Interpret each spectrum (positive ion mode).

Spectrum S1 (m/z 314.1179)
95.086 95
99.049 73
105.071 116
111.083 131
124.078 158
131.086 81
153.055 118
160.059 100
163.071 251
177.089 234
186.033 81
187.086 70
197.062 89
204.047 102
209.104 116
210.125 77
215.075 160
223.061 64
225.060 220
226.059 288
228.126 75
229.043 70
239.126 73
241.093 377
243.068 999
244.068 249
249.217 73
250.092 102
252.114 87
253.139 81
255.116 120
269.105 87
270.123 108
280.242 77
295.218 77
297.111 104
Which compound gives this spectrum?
Tentatively Marizomib, CC12OC(=O)C1(C(O)C1C=CCCC1)NC(=O)C2CCCl or a related isomer (C15H20ClNO4, [M+H]+). Likely class: Carboxylic acids and derivatives. This scan alone may not settle the call. Observed at 229 s.
Annotated peaks: 95.086 C7H11+; 105.071 C8H9+; 131.086 C10H11+; 153.055 C8H9O3+; 160.059 C6H10NO4+; 177.089 C11H13O2+; 186.033 C8H9ClNO2+; 228.126 C11H18NO4+ (loss of C4H3Cl); 229.043 C14H10ClO+ (loss of CH11NO3); 239.126 C13H19O4+ (loss of C2H2ClN); 252.114 C14H19ClNO+ (loss of CH2O3); 255.116 C14H20ClO2+ (loss of CHNO2); 270.123 C14H21ClNO2+ (loss of CO2)
Possible structures for C15H20ClNO4 [M+H]+ (probability): Marizomib, CC12OC(=O)C1(C(O)C1C=CCCC1)NC(=O)C2CCCl (0.19); O=C1NC2(C(O)C3C=CCCC3)CC(OC2=O)C1CCCl (0.10); CC12OC(=O)C13C(O)C1CCCCC1N3C(=O)C2CCCl (0.05); CC1(O)C(CCCl)C(=O)NC12C(=O)OC2C1C=CCCC1 (0.04); not listed (0.62)

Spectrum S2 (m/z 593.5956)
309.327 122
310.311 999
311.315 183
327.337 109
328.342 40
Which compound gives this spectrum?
Likely CCCCCCCCCCCCCCCCCC(=O)NCCNC(=O)CCCCCCCCCCCCCCCCC or a close isomer (C38H76N2O2, [M+H]+). Likely class: Fatty Acyls. Observed at 542 s.
Annotated peaks: 309.327 C20H41N2+; 310.311 C20H40NO+; 327.337 C20H43N2O+
Possible structures for C38H76N2O2 [M+H]+ (probability): CCCCCCCCCCCCCCCCCC(=O)NCCNC(=O)CCCCCCCCCCCCCCCCC (0.75); not listed (0.25)

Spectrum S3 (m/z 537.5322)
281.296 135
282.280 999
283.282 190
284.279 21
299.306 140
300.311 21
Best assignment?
Tentatively N-[2-(hexadecanoylamino)ethyl]hexadecanamide, CCCCCCCCCCCCCCCC(=O)NCCNC(=O)CCCCCCCCCCCCCCC or a related isomer (C34H68N2O2, [M+H]+). Likely class: Fatty Acyls. Observed at 578 s.
Annotated peaks: 281.296 C18H37N2+; 282.280 C18H36NO+; 299.306 C18H39N2O+
Possible structures for C34H68N2O2 [M+H]+ (probability): N-[2-(hexadecanoylamino)ethyl]hexadecanamide, CCCCCCCCCCCCCCCC(=O)NCCNC(=O)CCCCCCCCCCCCCCC (0.68); not listed (0.32)

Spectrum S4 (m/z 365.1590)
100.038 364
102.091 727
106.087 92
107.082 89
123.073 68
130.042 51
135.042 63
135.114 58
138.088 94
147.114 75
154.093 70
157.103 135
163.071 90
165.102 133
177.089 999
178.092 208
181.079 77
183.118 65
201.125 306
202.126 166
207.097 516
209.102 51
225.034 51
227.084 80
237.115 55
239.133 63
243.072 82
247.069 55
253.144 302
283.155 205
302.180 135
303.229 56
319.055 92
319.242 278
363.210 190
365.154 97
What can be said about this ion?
Low-mass fragments fit 106.087 C4H12NO2+. Observed at 272 s.

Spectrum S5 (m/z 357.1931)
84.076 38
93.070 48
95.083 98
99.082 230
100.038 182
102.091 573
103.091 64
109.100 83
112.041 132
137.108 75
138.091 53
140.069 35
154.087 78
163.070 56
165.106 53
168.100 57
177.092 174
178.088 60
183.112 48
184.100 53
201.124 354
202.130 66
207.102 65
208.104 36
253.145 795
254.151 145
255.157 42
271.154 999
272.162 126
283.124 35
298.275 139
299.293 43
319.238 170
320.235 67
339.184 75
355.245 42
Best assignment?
Tentative composition C14H30KN4O4+. Observed at 259 s.
Annotated peaks: 93.070 C7H9+; 99.082 C6H11O+; 102.091 C5H12NO+; 109.100 C8H13+; 112.041 C5H6NO2+; 137.108 C8H13N2+; 138.091 C8H12NO+; 154.087 C8H12NO2+; 163.070 C5H11N2O4+; 165.106 C9H18K+; 177.092 C11H13O2+; 178.088 C10H12NO2+; 183.112 C9H15N2O2+; 201.124 C9H17N2O3+; 207.102 C8H16KN4+; 253.145 C10H22KN4O+; 271.154 C10H24KN4O2+ (loss of C4H6O2)
Possible structures for C14H30N4O4 [M+K]+ (probability): NCCCCCN(O)C(=O)CCC(=O)NCCCCCNO (in silico) (0.18); not listed (0.82)

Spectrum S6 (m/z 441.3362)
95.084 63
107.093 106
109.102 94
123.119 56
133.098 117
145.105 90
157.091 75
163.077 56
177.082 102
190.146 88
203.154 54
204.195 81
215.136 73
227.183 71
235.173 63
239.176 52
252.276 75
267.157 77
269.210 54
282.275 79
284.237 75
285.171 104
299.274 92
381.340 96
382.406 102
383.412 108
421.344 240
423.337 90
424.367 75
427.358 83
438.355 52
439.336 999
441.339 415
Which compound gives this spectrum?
Low-mass fragments fit 123.119 C9H15+, 109.102 C8H13+. Observed at 481 s.

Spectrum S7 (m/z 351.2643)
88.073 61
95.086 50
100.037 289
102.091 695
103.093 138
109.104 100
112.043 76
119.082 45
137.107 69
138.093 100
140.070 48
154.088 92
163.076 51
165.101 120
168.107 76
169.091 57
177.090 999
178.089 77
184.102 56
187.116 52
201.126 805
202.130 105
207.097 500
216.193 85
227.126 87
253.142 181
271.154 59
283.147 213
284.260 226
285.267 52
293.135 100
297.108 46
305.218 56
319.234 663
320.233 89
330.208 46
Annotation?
Reads as metal adduct ion. Observed at 253 s.

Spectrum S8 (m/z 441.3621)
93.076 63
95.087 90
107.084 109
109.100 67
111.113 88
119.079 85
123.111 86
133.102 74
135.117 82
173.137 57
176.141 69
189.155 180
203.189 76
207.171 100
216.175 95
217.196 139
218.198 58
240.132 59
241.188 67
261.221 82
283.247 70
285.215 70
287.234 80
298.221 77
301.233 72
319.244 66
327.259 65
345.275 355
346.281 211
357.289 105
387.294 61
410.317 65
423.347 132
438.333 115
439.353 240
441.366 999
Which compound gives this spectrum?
Precursor loses H2O to 423.347, CH5N to 410.317. Low-mass fragments fit 95.087 C7H11+. Observed at 472 s.

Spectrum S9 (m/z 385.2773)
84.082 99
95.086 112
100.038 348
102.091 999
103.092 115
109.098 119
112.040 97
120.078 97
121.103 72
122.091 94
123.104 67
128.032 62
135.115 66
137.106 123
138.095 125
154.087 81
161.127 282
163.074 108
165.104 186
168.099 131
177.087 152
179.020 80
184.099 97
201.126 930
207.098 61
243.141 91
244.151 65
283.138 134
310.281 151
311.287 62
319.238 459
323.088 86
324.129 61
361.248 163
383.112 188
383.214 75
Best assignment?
Low-mass fragments fit 121.103 C9H13+, 84.082 C5H10N+. Observed at 228 s.

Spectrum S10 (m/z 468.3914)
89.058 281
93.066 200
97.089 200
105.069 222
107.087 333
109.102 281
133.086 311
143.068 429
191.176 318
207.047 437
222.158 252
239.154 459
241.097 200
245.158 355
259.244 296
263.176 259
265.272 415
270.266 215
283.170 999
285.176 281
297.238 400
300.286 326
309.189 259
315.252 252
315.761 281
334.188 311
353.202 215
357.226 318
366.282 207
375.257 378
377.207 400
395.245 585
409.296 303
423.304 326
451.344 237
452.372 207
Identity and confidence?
Tentative composition C24H54NO7+. This spectrum alone may not be enough to confirm it. Some main peaks are unassigned, so the spectrum may be mixed. Observed at 370 s.

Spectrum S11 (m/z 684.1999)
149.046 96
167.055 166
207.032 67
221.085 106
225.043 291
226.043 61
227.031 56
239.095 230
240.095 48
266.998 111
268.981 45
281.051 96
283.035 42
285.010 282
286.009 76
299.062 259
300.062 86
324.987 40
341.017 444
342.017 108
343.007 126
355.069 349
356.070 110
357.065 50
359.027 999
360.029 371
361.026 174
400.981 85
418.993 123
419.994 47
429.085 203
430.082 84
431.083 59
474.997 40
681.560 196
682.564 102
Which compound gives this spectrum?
Reads as siloxane background ion. Observed at 540 s.

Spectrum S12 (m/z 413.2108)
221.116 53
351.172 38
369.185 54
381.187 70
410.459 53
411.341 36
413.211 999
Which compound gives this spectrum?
[M+Na]+ of C15H30N6O6; best candidate, uncertain: Hexa(methoxymethyl)melamine, COCN(COC)c1nc(N(COC)COC)nc(N(COC)COC)n1. Observed at 569 s.
Annotated peaks: 351.172 C13H24N6NaO4+ (loss of C2H6O2); 381.187 C14H26N6NaO5+ (loss of CH4O); 413.211 C15H30N6NaO6+ (precursor)

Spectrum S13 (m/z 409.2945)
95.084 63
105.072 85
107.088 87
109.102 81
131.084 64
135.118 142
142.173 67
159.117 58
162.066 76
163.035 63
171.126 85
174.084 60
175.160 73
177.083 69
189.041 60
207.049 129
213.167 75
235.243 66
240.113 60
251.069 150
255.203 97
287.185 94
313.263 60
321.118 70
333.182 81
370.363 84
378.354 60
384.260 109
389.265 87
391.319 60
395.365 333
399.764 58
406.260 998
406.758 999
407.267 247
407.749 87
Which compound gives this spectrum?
Low-mass fragments fit 135.118 C10H15+. Observed at 380 s.

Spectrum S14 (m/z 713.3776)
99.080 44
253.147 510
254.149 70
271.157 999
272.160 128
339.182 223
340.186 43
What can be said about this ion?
No confident match or formula. Observed at 291 s.

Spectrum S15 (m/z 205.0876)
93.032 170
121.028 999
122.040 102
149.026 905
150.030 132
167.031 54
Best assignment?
Likely Monobutyl phthalate, CCCCOC(=O)c1ccccc1C(=O)O (C12H14O4, [M+H-H2O]+). Some main peaks are unassigned, so the spectrum may be mixed. Observed at 351 s.

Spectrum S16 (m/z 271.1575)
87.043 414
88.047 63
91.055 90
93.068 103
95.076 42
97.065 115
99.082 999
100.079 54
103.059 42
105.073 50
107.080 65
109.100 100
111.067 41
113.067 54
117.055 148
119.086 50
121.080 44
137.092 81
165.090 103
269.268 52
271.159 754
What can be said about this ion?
Low-mass fragments fit 107.080 C3H11N2O2+. Candidate ion formulas, none certain: C14H23O5+ (score 0.29, explains 60%). Observed at 289 s.

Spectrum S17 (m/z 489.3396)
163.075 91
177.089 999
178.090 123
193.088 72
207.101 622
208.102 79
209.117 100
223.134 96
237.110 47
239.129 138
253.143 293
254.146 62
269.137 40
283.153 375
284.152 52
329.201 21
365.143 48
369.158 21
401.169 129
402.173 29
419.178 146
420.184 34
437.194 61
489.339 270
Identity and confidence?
Candidate ion formulas, none certain: C25H49N2O5S+ (score 0.16, explains 81%). Observed at 321 s.

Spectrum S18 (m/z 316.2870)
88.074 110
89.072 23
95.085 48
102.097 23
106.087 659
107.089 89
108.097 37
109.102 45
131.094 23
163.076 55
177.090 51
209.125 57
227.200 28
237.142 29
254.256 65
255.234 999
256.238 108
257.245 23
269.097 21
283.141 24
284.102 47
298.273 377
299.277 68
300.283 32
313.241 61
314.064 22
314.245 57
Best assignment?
Likely N,N-bis(2-hydroxyethyl)tetradecanamide, CCCCCCCCCCCCCC(=O)N(CCO)CCO or a close isomer (C18H37NO3, [M+H]+). Likely class: Fatty Acyls. Observed at 318 s.
Annotated peaks: 95.085 C7H11+; 106.087 C4H12NO2+; 109.102 C8H13+; 255.234 C16H31O2+ (loss of C2H7NO); 298.273 C18H36NO2+ (loss of H2O)
Possible structures for C18H37NO3 [M+H]+ (probability): N,N-bis(2-hydroxyethyl)tetradecanamide, CCCCCCCCCCCCCC(=O)N(CCO)CCO (0.72); not listed (0.28)

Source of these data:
Study organism: Actinomyces
MS platform: micrOTOF-Q II
Run details: treatment: co-culture of two strains
Project: Marine Actinos including LomC and Lym standards
